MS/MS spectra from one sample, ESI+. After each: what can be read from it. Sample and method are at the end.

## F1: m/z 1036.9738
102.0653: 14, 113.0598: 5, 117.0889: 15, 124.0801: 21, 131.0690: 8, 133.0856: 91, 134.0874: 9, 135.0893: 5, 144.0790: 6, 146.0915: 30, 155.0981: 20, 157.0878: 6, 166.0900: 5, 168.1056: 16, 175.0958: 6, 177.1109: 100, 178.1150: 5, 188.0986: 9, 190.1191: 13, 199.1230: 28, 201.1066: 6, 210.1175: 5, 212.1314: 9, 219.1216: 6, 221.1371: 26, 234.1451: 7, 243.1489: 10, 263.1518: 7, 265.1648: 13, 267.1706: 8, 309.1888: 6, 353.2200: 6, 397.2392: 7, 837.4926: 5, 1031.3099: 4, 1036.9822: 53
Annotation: Small ions: 102.0653 C3H8N3O+.

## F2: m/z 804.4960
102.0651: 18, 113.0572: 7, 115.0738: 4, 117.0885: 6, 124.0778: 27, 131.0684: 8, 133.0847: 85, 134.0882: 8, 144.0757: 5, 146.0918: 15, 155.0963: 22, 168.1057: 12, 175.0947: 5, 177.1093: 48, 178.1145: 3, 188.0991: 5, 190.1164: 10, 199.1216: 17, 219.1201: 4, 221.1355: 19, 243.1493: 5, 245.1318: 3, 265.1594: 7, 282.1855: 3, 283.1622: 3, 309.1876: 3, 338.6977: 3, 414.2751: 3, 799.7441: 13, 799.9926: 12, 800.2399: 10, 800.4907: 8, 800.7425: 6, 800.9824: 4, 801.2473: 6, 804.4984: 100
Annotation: Small ions: 144.0757 C5H10N3O2+, 102.0651 C3H8N3O+.

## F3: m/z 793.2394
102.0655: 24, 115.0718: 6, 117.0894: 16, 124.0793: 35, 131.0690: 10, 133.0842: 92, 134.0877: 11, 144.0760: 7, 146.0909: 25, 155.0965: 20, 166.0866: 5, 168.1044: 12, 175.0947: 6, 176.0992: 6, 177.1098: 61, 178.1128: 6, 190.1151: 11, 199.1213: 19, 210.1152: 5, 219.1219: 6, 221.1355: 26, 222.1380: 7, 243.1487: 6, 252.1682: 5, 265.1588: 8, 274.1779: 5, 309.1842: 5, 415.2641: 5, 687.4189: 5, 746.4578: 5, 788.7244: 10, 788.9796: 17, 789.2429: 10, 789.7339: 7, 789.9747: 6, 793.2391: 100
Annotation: Small ions: 144.0760 C5H10N3O2+, 102.0655 C3H8N3O+.

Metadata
Sample origin: Homo sapiens
MS platform: maXis
Study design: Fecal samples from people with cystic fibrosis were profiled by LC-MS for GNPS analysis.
Clinical group: cystic fibrosis
Material: feces
Data set: CF Fecal study
Accession: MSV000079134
